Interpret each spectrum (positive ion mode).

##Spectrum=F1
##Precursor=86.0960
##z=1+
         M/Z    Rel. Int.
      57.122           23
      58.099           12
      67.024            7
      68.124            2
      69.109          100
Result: Ion formula probably C5H12N+. This scan alone may not settle the call. Much of the strong signal is not assigned to this ion. Elutes at 281 s.

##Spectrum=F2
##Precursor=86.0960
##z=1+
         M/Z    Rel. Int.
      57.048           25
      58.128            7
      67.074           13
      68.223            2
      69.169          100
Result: Ion formula probably C5H12N+. This scan alone may not settle the call. Much of the strong signal is not assigned to this ion. Elutes at 282 s.

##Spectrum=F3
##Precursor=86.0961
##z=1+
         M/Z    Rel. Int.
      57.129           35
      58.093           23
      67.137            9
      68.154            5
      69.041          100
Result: The ion is C5H12N+. This scan alone may not settle the call. Much of the strong signal is not assigned to this ion. Elutes at 284 s.

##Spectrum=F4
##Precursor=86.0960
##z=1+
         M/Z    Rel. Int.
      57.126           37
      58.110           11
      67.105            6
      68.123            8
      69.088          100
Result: The ion is C5H12N+. This scan alone may not settle the call. Much of the strong signal is not assigned to this ion. Elutes at 286 s.

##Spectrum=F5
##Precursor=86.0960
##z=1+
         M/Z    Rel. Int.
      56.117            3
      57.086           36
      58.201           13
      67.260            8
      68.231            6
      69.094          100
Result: Ion formula probably C5H12N+. This scan alone may not settle the call. Much of the strong signal is not assigned to this ion. Elutes at 287 s.

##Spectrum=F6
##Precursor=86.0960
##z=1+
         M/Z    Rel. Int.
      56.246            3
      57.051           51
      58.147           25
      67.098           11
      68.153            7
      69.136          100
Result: Ion formula probably C5H12N+. This scan alone may not settle the call. Much of the strong signal is not assigned to this ion. Elutes at 288 s.

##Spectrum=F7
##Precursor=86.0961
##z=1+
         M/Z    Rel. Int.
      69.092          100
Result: Ion formula probably C5H12N+. This scan alone may not settle the call. Much of the strong signal is not assigned to this ion. Elutes at 289 s.

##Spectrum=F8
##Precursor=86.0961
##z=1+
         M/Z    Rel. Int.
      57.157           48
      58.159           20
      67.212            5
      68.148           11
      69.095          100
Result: Ion formula probably C5H12N+. This scan alone may not settle the call. Much of the strong signal is not assigned to this ion. Elutes at 290 s.

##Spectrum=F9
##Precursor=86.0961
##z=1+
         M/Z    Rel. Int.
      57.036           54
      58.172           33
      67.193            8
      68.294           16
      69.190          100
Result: Ion formula probably C5H12N+. This scan alone may not settle the call. Much of the strong signal is not assigned to this ion. Elutes at 293 s.

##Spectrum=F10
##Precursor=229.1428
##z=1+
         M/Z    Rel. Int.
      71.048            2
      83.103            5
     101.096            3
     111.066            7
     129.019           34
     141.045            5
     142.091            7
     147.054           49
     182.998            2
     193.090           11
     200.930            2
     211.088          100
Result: The ion is C12H21O4+. This scan alone may not settle the call. Much of the strong signal is not assigned to this ion. Elutes at 310 s.

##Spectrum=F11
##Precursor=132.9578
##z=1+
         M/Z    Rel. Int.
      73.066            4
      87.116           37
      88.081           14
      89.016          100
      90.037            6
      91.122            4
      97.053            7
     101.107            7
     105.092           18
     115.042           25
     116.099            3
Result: Likely inorganic or metal-containing ion. This scan alone may not settle the call. Estimated probability 0.61. Elutes at 318 s.

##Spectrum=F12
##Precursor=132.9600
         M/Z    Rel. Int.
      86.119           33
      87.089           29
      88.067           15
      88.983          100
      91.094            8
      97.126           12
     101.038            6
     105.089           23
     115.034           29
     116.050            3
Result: Likely inorganic or metal-containing ion. This scan alone may not settle the call. Estimated probability 0.78. Elutes at 325 s.

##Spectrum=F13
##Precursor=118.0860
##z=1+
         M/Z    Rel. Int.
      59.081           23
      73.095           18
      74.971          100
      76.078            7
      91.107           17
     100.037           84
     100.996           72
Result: Ion formula probably C5H12NO2+. Much of the strong signal is not assigned to this ion. Elutes at 339 s.

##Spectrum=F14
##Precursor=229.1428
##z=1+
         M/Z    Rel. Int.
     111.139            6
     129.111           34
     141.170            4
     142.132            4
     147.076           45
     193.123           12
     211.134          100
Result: Likely formula C12H20O4 ([M+H]+, ion C12H21O4+). Estimated probability 0.78. Elutes at 357 s.
Fragment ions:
211.134 = C12H19O3+ (H2O lost)
193.123 = C12H17O2+ (2 H2O lost)

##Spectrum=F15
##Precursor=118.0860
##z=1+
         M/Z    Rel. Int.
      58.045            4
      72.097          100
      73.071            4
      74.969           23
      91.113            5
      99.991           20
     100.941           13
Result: Ion formula probably C5H12NO2+. Much of the strong signal is not assigned to this ion. Elutes at 378 s.

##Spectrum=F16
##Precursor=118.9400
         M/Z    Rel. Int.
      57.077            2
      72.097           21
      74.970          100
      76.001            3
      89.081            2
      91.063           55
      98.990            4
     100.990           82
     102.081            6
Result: Likely inorganic or metal-containing ion. This scan alone may not settle the call. Estimated probability 0.78. Elutes at 381 s.

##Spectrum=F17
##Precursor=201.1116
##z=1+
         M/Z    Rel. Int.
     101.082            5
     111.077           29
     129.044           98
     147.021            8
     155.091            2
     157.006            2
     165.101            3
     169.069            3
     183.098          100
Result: Ion formula probably C10H17O4+. This scan alone may not settle the call. Much of the strong signal is not assigned to this ion. Elutes at 397 s.

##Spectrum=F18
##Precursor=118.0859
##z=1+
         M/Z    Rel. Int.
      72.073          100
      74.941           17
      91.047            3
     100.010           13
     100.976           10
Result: Ion formula probably C5H12NO2+. Much of the strong signal is not assigned to this ion. Elutes at 402 s.

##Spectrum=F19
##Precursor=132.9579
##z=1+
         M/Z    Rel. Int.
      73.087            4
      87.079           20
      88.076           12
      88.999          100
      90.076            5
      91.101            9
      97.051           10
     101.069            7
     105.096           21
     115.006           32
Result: Likely inorganic or metal-containing ion. This scan alone may not settle the call. Estimated probability 0.69. Elutes at 414 s.

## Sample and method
Organism: Homo sapiens
Mass spectrometer: LTQ Orbitrap Velos (Thermo Scientific)
Sample metadata: material: maternal plasma
Study: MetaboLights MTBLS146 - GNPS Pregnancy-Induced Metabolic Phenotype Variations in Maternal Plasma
